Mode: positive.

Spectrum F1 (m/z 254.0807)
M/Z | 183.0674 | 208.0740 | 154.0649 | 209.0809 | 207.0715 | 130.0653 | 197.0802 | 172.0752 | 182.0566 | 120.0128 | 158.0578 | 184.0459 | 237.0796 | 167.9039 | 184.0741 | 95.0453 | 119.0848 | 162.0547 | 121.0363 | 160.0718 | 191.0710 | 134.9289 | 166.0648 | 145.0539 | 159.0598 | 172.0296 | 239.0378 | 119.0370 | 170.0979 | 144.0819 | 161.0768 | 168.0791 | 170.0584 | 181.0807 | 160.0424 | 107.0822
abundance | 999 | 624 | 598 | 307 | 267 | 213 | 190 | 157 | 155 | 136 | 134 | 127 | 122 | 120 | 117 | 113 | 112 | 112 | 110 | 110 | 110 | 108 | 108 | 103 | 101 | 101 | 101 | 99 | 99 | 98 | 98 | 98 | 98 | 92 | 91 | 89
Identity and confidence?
C15H12NO3+; most likely C15H11NO3 as [M+H]+. No structure assigned. Observed at 4.4 min.
Annotated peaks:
- 130.0653: C9H8N+
- 154.0649: C11H8N+
- 162.0547: C9H8NO2+
- 166.0648: C12H8N+
- 170.0979: C12H12N+
- 172.0752: C11H10NO+
- 208.0740: C14H10NO+

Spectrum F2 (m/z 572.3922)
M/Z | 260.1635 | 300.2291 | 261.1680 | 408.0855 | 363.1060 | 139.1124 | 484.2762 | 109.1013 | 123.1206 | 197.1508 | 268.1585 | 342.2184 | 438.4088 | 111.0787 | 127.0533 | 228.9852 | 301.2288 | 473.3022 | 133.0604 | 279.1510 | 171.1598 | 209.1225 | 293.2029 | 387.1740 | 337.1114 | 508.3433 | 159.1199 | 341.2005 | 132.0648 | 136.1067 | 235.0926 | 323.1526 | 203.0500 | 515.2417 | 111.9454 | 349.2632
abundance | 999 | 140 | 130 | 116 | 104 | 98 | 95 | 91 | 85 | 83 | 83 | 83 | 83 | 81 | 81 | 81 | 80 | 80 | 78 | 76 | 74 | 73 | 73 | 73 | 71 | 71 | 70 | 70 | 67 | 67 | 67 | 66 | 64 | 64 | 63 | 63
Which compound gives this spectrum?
Low-mass fragments fit 132.0648 C5H10NO3+, 109.1013 C8H13+. Observed at 7.0 min.

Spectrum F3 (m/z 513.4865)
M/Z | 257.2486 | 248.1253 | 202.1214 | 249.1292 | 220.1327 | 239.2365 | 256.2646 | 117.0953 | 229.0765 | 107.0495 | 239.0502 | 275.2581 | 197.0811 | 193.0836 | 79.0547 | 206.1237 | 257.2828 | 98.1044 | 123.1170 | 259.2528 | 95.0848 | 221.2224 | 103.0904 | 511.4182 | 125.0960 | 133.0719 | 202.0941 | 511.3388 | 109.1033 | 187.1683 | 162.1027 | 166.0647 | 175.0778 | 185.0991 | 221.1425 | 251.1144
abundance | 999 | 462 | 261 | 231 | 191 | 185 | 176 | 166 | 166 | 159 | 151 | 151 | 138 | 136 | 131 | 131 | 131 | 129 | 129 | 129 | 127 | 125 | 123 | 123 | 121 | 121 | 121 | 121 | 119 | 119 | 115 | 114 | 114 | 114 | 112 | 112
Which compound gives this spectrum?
Ion formula probably C32H65O4+. Observed at 9.0 min.

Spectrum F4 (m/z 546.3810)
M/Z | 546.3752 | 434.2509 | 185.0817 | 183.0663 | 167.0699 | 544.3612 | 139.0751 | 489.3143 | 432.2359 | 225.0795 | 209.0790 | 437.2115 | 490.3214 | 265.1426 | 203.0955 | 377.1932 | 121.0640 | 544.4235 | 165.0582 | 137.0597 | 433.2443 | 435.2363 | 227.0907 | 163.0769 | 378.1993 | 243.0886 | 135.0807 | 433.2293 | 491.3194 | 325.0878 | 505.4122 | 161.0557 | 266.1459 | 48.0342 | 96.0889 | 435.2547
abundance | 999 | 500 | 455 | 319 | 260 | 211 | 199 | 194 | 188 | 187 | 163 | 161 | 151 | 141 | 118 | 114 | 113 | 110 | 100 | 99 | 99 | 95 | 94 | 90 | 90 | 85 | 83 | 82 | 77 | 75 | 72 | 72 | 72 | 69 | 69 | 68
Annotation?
Tentative formulas, best first: C32H52NO6+, score 0.32. Losses from the precursor: C4H8 to 490.3214. Observed at 9.5 min.

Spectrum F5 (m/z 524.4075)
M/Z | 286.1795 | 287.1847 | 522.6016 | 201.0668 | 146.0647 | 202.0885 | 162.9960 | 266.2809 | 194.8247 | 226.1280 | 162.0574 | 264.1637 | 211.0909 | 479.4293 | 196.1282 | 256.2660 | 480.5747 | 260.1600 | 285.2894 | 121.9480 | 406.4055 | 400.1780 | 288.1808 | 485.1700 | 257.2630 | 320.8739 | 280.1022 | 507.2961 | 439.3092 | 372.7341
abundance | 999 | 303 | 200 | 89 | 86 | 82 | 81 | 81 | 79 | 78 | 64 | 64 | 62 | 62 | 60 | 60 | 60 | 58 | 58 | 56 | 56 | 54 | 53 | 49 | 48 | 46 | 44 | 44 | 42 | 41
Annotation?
Ion formula probably C34H54NO3+. A better scan would help confirm this. Observed at 12.4 min.
Annotated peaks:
- 286.1795: C18H24NO2+

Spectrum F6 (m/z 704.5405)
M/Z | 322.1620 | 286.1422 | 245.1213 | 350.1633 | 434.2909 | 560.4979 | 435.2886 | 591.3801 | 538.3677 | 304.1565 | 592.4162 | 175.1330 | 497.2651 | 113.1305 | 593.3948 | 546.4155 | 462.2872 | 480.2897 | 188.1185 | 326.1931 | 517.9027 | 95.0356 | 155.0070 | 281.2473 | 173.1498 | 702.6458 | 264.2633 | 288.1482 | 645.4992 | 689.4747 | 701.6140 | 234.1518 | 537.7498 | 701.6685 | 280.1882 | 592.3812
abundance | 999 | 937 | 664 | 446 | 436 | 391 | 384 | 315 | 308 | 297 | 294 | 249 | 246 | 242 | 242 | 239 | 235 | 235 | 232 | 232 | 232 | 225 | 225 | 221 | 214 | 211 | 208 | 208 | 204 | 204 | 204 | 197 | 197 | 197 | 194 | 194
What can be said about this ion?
Ion formula probably C42H74NO7+. A better scan would help confirm this. Observed at 12.6 min.

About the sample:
Species named by the depositors: Homo sapiens
Mass spectrometer: maXis
Preparation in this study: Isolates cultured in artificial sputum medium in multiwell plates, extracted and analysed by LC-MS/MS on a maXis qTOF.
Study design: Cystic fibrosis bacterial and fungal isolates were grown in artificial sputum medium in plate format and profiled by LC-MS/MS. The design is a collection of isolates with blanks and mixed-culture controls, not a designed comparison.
Medium: artificial sputum medium
Material: culture
Dataset: CF Strains ASM Media
Tags: Cystic Fibrosis, isolates, pathogen
